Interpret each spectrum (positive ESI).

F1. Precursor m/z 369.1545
Mz 333.1349 Int 194 = C18H21O6+ (loss of 2 H2O)
Mz 315.1220 Int 146
Mz 305.1389 Int 166 = C17H21O5+ (loss of CH2O2 + H2O)
Mz 305.1023 Int 204 = C16H17O6+ (loss of C2H8O2)
Mz 287.1289 Int 227 = C17H19O4+ (loss of CH6O4)
Mz 287.0919 Int 171 = C16H15O5+ (loss of C2H10O3)
Mz 277.1075 Int 170 = C15H17O5+ (loss of C3H8O3)
Mz 259.1331 Int 148 = C16H19O3+
Mz 241.1224 Int 159 = C16H17O2+
Mz 231.1020 Int 157 = C14H15O3+
Mz 227.1063 Int 151
Mz 219.1013 Int 146 = C13H15O3+
Mz 218.8242 Int 314
Mz 217.1218 Int 194
Mz 217.0862 Int 262 = C13H13O3+
Mz 215.1069 Int 146 = C14H15O2+
Mz 213.0902 Int 182
Mz 203.1061 Int 151
Mz 203.0699 Int 142 = C12H11O3+
Mz 189.0911 Int 178 = C12H13O2+
Mz 185.0965 Int 148 = C13H13O+
Mz 173.0960 Int 189 = C12H13O+
Mz 167.0704 Int 137 = C9H11O3+
Mz 161.0964 Int 182 = C11H13O+
Mz 159.1170 Int 158 = C12H15+
Mz 159.0806 Int 187 = C11H11O+
Mz 157.1008 Int 174 = C12H13+
Mz 147.0802 Int 149 = C10H11O+
Mz 145.1014 Int 159 = C11H13+
Mz 135.0806 Int 146 = C9H11O+
Mz 131.0855 Int 150 = C10H11+
Mz 123.0810 Int 136 = C8H11O+
Mz 119.0859 Int 140 = C9H11+
Mz 109.0649 Int 177 = C7H9O+
Mz 74.0970 Int 1000
Mz 57.0705 Int 155 = C4H9+
-> C18H25O8+; most likely C18H24O8 as [M+H]+. No structure assigned. (p = 0.82). RT = 220 s

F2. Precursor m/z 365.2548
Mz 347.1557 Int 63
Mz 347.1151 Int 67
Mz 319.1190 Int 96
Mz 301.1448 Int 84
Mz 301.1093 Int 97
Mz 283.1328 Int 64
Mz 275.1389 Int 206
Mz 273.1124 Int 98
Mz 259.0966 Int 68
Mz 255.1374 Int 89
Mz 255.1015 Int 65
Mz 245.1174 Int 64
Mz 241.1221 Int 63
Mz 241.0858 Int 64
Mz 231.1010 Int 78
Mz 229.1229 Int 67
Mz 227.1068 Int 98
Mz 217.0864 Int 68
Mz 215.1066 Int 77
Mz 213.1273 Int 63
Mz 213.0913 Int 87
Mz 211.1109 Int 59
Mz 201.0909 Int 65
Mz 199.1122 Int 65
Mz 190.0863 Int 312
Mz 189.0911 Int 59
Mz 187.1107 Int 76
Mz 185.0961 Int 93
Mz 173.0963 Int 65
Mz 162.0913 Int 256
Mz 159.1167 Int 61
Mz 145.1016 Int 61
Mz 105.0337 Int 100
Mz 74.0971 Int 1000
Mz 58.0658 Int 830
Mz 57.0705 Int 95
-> Fragments with one fitting formula: 145.1016 C11H13+, 74.0971 C4H12N+. RT = 220 s

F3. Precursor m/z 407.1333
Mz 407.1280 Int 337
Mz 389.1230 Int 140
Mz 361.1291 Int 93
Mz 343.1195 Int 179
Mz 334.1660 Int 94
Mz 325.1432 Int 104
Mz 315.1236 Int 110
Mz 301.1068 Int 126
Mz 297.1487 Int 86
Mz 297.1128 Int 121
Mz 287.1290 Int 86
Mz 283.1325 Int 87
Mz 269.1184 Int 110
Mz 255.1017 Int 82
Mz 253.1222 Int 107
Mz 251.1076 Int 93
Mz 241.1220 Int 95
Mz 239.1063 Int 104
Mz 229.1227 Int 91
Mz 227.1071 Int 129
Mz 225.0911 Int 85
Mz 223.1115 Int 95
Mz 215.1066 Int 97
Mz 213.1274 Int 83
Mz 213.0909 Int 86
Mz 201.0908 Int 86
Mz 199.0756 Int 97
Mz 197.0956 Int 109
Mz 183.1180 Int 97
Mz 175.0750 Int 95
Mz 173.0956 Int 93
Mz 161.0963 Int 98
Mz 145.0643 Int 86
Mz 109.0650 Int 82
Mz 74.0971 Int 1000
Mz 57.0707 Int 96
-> Tentative composition C20H23O9+. RT = 223 s

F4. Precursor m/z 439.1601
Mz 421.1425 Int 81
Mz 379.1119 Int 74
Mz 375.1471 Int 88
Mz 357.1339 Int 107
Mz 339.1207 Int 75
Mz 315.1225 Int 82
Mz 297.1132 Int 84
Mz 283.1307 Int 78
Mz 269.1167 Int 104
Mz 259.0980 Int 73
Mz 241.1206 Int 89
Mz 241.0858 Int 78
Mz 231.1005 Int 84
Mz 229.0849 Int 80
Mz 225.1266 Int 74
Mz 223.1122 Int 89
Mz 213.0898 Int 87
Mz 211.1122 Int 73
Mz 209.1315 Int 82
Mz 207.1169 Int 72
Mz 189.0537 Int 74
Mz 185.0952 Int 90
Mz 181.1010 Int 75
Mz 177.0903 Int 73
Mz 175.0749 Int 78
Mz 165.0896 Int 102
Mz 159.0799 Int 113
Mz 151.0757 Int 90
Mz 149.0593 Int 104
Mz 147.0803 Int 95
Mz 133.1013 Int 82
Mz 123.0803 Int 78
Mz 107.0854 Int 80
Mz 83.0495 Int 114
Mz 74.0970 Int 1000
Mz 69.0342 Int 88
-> Tentative composition C21H27O10+. A better scan would help confirm this. Much of the strong signal is not assigned to this ion. RT = 224 s

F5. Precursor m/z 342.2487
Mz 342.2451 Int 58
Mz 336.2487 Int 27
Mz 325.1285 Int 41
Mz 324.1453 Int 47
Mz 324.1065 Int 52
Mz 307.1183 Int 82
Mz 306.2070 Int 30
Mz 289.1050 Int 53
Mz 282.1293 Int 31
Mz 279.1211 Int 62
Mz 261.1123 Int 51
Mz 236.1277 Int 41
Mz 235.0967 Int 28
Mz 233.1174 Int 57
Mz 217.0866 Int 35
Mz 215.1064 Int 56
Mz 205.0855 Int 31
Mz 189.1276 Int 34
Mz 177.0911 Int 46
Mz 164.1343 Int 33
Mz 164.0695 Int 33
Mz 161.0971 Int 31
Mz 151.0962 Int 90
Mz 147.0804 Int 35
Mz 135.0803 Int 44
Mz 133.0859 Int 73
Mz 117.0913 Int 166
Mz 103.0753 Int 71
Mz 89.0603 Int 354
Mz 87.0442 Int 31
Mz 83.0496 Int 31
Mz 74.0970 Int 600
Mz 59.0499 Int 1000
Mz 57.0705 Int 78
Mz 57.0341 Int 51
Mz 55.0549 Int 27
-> Fragments with one fitting formula: 133.0859 C6H13O3+, 117.0913 C6H13O2+, 103.0753 C5H11O2+, 89.0603 C4H9O2+, 74.0970 C4H12N+, 57.0705 C4H9+, 57.0341 C3H5O+. RT = 224 s

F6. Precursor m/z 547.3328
Mz 303.3298 Int 42
Mz 216.9794 Int 149
Mz 177.1115 Int 53
Mz 133.0862 Int 273 = C6H13O3+ (piece *CCOCCOCCO)
Mz 131.0701 Int 21
Mz 89.0602 Int 1000 = C4H9O2+ (piece *CCOCCO)
Mz 87.0447 Int 120 = C4H7O2+
Mz 74.0972 Int 89
-> [M+H]+ of C24H50O13, probably dodecaethylene glycol, OCCOCCOCCOCCOCCOCCOCCOCCOCCOCCOCCOCCO. Class: Organooxygen compounds. (p = 0.83). RT = 224 s.
Possible structures for C24H50O13 [M+H]+ (probability): dodecaethylene glycol, OCCOCCOCCOCCOCCOCCOCCOCCOCCOCCOCCOCCO 83% | none of these 17%

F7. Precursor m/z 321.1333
Mz 321.1375 Int 343 = C17H21O6+ precursor
Mz 303.1265 Int 202
Mz 285.1116 Int 121
Mz 275.1292 Int 219 = C16H19O4+ (loss of CH2O2)
Mz 275.0919 Int 110 = C15H15O5+ (loss of C2H6O)
Mz 257.1170 Int 211
Mz 243.1018 Int 160 = C15H15O3+ (loss of C2H6O3)
Mz 229.1220 Int 193 = C15H17O2+ (loss of C2H4O4)
Mz 229.0860 Int 129 = C14H13O3+ (loss of C3H8O3)
Mz 218.9623 Int 168
Mz 217.1447 Int 964
Mz 215.1066 Int 240 = C14H15O2+
Mz 213.1273 Int 112 = C15H17O+
Mz 211.1112 Int 120
Mz 201.1268 Int 138
Mz 201.0917 Int 179 = C13H13O2+
Mz 197.0957 Int 137 = C14H13O+
Mz 190.1341 Int 1000
Mz 187.1118 Int 231 = C13H15O+
Mz 187.0751 Int 147 = C12H11O2+
Mz 185.1322 Int 118 = C14H17+
Mz 185.0957 Int 146 = C13H13O+
Mz 177.0906 Int 121 = C11H13O2+
Mz 175.1115 Int 111 = C12H15O+
Mz 173.0964 Int 211 = C12H13O+
Mz 171.1166 Int 132 = C13H15+
Mz 161.0961 Int 144 = C11H13O+
Mz 159.1167 Int 121 = C12H15+
Mz 159.0804 Int 114 = C11H11O+
Mz 157.1016 Int 201 = C12H13+
Mz 147.0803 Int 109 = C10H11O+
Mz 145.1008 Int 138 = C11H13+
Mz 143.0854 Int 107 = C11H11+
Mz 133.1008 Int 117 = C10H13+
Mz 119.0857 Int 118 = C9H11+
Mz 83.0496 Int 110 = C5H7O+
-> C17H21O6+; most likely C17H20O6 as [M+H]+. No structure assigned. (p = 0.86). RT = 225 s.
Possible structures for C17H20O6 [M+H]+ (probability): CCC1OC(=O)C2=C1CC1OC(=O)C3(C)C(O)C4OC4C2(C)C13 19% | CC1(C)CC2(O)C(=O)OC3OC45CCCC46C(CC1C326)OC5=O 12% | Oidiolactone A, COC1OC(=O)C=C2C3(C)CCCC4(C)C(=O)OC(C43)C3OC213 9% | none of these 60%

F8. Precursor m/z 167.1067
Mz 167.1065 Int 191 = C10H15O2+ precursor
Mz 149.0962 Int 308 = C10H13O+ (loss of H2O)
Mz 139.1119 Int 29
Mz 139.0518 Int 102
Mz 131.0857 Int 45 = C10H11+ (loss of 2 H2O)
Mz 125.0963 Int 26
Mz 121.1014 Int 217 = C9H13+ (loss of CH2O2)
Mz 121.0651 Int 21
Mz 111.0209 Int 1000
Mz 109.0651 Int 222 = C7H9O+ (loss of C3H6O)
Mz 107.0859 Int 760 = C8H11+ (loss of C2H4O2)
Mz 105.0702 Int 79 = C8H9+ (loss of C2H6O2)
Mz 97.0655 Int 25
Mz 95.0860 Int 28
Mz 93.0704 Int 115 = C7H9+ (loss of C3H6O2)
Mz 91.0548 Int 24
Mz 84.9602 Int 50
Mz 81.0705 Int 85 = C6H9+ (loss of C4H6O2)
Mz 79.0548 Int 95 = C6H7+ (loss of C4H8O2)
Mz 71.0498 Int 26
Mz 55.0186 Int 22
-> Composition C10H15O2+; not identified further. (p = 1.00). RT = 226 s

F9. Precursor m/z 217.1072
Mz 217.1072 Int 367 = C10H17O5+ precursor
Mz 199.0959 Int 50
Mz 173.0809 Int 680 = C8H13O4+ (loss of C2H4O)
Mz 171.1169 Int 33
Mz 155.0703 Int 1000 = C8H11O3+ (loss of C2H6O2)
Mz 143.0860 Int 22
Mz 129.0548 Int 151 = C6H9O3+ (loss of C4H8O2)
Mz 127.0755 Int 80 = C7H11O2+ (loss of C3H6O3)
Mz 113.0602 Int 31
Mz 111.0444 Int 735 = C6H7O2+
Mz 101.0601 Int 197 = C5H9O2+
Mz 89.0603 Int 131 = C4H9O2+
Mz 89.0238 Int 45 = C3H5O3+
Mz 87.0446 Int 44 = C4H7O2+
Mz 85.0654 Int 33
Mz 83.0861 Int 26
Mz 83.0497 Int 271 = C5H7O+
Mz 55.0549 Int 158 = C4H7+
-> Tentatively Lactone G (AA-DEG), O=C1CCCCC(=O)OCCOCCO1 (C10H16O5, [M+H]+). (p = 0.52). RT = 227 s.
Possible structures for C10H16O5 [M+H]+ (probability): Lactone G (AA-DEG), O=C1CCCCC(=O)OCCOCCO1 52% | none of these 48%

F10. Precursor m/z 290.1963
Mz 272.1307 Int 44
Mz 272.0978 Int 24
Mz 272.0567 Int 47
Mz 248.1634 Int 24
Mz 244.1687 Int 38
Mz 244.1348 Int 38
Mz 244.1004 Int 68
Mz 230.1169 Int 26
Mz 229.1436 Int 199 = C12H21O4+ (loss of C2H7NO)
Mz 228.1061 Int 27
Mz 220.0971 Int 30
Mz 202.0872 Int 34
Mz 173.0970 Int 33
Mz 161.1338 Int 25
Mz 160.9165 Int 24
Mz 146.0598 Int 29
Mz 125.0959 Int 50 = C8H13O+
Mz 106.0867 Int 135 = C4H12NO2+
Mz 105.0705 Int 26
Mz 97.1017 Int 53 = C7H13+
Mz 93.0701 Int 25
Mz 88.0762 Int 801 = C4H10NO+
Mz 83.0865 Int 21
Mz 74.0971 Int 1000 = C4H12N+
Mz 70.0657 Int 113 = C4H8N+
Mz 70.0376 Int 20
Mz 57.0706 Int 102 = C4H9+
-> C14H28NO5+; most likely C14H27NO5 as [M+H]+. No structure assigned. (p = 0.81). RT = 228 s.
Possible structures for C14H27NO5 [M+H]+ (probability): 10-[bis(2-hydroxyethyl)amino]-10-oxodecanoic acid, O=C(O)CCCCCCCCC(=O)N(CCO)CCO (in silico) 11% | none of these 89%

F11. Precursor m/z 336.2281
Mz 318.1714 Int 46
Mz 318.1346 Int 149
Mz 318.0969 Int 57
Mz 303.3421 Int 38
Mz 300.1241 Int 61
Mz 291.1325 Int 36
Mz 290.1425 Int 105
Mz 290.1060 Int 82
Mz 272.1313 Int 116
Mz 263.1393 Int 920 = C14H19N2O3+ (loss of C4H11N)
Mz 262.1472 Int 42
Mz 258.1136 Int 52
Mz 244.1386 Int 53
Mz 244.0987 Int 60
Mz 230.1220 Int 67
Mz 230.0848 Int 46
Mz 227.1059 Int 40
Mz 218.1293 Int 150 = C12H16N3O+
Mz 216.1031 Int 55
Mz 213.0903 Int 40
Mz 202.0890 Int 42
Mz 189.0907 Int 64 = C12H13O2+
Mz 183.1154 Int 39
Mz 171.1167 Int 43 = C13H15+
Mz 161.0956 Int 47
Mz 157.1010 Int 46 = C12H13+
Mz 152.0711 Int 79 = C8H10NO2+
Mz 147.1178 Int 41 = C11H15+
Mz 135.0810 Int 56 = C9H11O+
Mz 121.1017 Int 39
Mz 119.0862 Int 54 = C9H11+
Mz 93.0703 Int 43 = C7H9+
Mz 83.0497 Int 37
Mz 74.0971 Int 1000 = C4H12N+
Mz 74.0608 Int 160 = C3H8NO+
Mz 57.0707 Int 102 = C4H9+
-> Tentative composition C18H30N3O3+. This ion alone may not settle the call. (p = 0.89). RT = 229 s

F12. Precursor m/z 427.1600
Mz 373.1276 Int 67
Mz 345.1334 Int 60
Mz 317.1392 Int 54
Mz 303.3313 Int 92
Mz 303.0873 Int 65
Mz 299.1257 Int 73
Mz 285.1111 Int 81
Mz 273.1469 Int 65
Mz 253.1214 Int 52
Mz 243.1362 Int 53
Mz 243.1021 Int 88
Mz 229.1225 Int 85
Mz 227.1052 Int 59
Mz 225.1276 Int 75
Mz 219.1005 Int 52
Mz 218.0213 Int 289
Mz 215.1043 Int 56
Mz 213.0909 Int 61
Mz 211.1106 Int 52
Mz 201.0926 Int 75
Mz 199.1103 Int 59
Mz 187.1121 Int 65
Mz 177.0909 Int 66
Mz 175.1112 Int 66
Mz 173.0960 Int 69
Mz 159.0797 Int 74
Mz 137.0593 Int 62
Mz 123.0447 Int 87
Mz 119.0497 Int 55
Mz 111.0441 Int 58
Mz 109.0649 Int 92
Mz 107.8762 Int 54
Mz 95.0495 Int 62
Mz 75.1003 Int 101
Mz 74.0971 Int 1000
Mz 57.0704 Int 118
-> Tentative composition C20H27O10+. This ion alone may not settle the call. Much of the strong signal is not assigned to this ion. RT = 229 s

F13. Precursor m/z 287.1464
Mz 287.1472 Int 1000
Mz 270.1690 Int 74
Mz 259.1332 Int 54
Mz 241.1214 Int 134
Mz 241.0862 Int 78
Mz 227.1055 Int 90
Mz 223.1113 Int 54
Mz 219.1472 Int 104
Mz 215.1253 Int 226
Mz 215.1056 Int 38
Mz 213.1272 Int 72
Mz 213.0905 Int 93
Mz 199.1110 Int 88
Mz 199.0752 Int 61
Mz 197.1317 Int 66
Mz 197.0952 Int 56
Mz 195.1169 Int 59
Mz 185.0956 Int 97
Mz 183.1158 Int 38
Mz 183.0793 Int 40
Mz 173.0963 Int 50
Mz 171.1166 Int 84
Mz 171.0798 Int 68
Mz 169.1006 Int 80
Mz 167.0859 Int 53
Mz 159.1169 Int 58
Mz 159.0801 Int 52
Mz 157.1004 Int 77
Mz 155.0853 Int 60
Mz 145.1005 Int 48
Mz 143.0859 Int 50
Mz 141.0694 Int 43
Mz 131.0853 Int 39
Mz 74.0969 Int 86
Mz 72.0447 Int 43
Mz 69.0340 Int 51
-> Fragments with one fitting formula: 173.0963 C12H13O+, 159.1169 C12H15+, 143.0859 C11H11+, 74.0969 C4H12N+, 72.0447 C3H6NO+, 69.0340 C4H5O+. RT = 230 s

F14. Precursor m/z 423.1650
Mz 405.1597 Int 139
Mz 387.1446 Int 169 = C21H23O7+ (loss of 2 H2O)
Mz 359.1534 Int 144
Mz 359.1109 Int 191
Mz 341.1393 Int 125 = C20H21O5+ (loss of CH6O4)
Mz 317.1402 Int 119 = C18H21O5+
Mz 313.1432 Int 140
Mz 313.1063 Int 168
Mz 299.1292 Int 170 = C18H19O4+
Mz 295.1344 Int 152 = C19H19O3+
Mz 285.1132 Int 166 = C17H17O4+
Mz 271.0976 Int 145 = C16H15O4+
Mz 269.1179 Int 144 = C17H17O3+
Mz 253.1224 Int 133 = C17H17O2+
Mz 243.1020 Int 121 = C15H15O3+
Mz 241.1224 Int 179 = C16H17O2+
Mz 239.1066 Int 165 = C16H15O2+
Mz 227.1079 Int 147 = C15H15O2+
Mz 225.0912 Int 118 = C15H13O2+
Mz 215.1068 Int 123 = C14H15O2+
Mz 215.0698 Int 127
Mz 213.0908 Int 124 = C14H13O2+
Mz 201.0912 Int 167 = C13H13O2+
Mz 195.1168 Int 122 = C15H15+
Mz 185.0963 Int 131 = C13H13O+
Mz 175.0750 Int 146 = C11H11O2+
Mz 173.0972 Int 131 = C12H13O+
Mz 159.0801 Int 122 = C11H11O+
Mz 153.0547 Int 121 = C8H9O3+
Mz 147.0810 Int 119 = C10H11O+
Mz 131.0857 Int 158 = C10H11+
Mz 109.0650 Int 156 = C7H9O+
Mz 99.0443 Int 117 = C5H7O2+
Mz 93.0704 Int 118 = C7H9+
Mz 74.0971 Int 1000
Mz 57.0707 Int 136 = C4H9+
-> Tentative composition C21H27O9+. (p = 0.82). RT = 230 s.
Possible structures for C21H26O9 [M+H]+ (probability): CC(=O)OCC12C(C=C(C)C(=O)C1OC(C)=O)OC1C(OC(C)=O)CC2(C)C12CO2 15% | none of these 85%

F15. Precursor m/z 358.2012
Mz 358.2007 Int 660 = C21H28NO4+ precursor
Mz 326.1759 Int 34
Mz 323.1126 Int 23
Mz 305.1016 Int 20
Mz 295.1173 Int 30
Mz 277.1072 Int 29
Mz 257.1172 Int 31
Mz 243.1015 Int 22
Mz 218.1887 Int 65
Mz 148.1122 Int 1000 = C10H14N+
Mz 74.0970 Int 356 = C4H12N+
Mz 57.0706 Int 44 = C4H9+
-> Tentative composition C21H28NO4+. (p = 0.87). RT = 231 s

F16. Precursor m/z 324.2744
Mz 306.1707 Int 31
Mz 306.1334 Int 115
Mz 306.0966 Int 58
Mz 278.1397 Int 66
Mz 278.1023 Int 78
Mz 264.1223 Int 53
Mz 261.1080 Int 33
Mz 260.1289 Int 61
Mz 260.0962 Int 46
Mz 251.1853 Int 41 = C12H27O5+ (loss of C4H11N)
Mz 246.1136 Int 57
Mz 242.1194 Int 28
Mz 232.1337 Int 31
Mz 232.0980 Int 38
Mz 219.0222 Int 84
Mz 218.0812 Int 35
Mz 217.1211 Int 30
Mz 202.0869 Int 27
Mz 191.1067 Int 31
Mz 190.0882 Int 30
Mz 189.0915 Int 31
Mz 185.0965 Int 27
Mz 176.0696 Int 27
Mz 175.1104 Int 29
Mz 173.0952 Int 42
Mz 171.0793 Int 30
Mz 161.0957 Int 32
Mz 157.1003 Int 36
Mz 145.1012 Int 35
Mz 117.0909 Int 38
Mz 110.0609 Int 36
Mz 83.0490 Int 26
Mz 74.0971 Int 1000
Mz 59.0498 Int 182 = C3H7O+
Mz 57.0705 Int 99 = C4H9+
Mz 57.0339 Int 30
-> Tentative composition C16H38NO5+. (p = 0.57). RT = 231 s

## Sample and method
Source given for the study: environmental samples
Instrument: Q Exactive
This injection: setting: CTD cast seawater; material: seawater dissolved organic matter (PPL extract); method: LC-MS/MS positive mode, Q Exactive
Data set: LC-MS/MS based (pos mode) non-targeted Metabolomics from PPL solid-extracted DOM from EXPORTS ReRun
Tags: dom, EXPORTS, Marine Metabolomics
Repository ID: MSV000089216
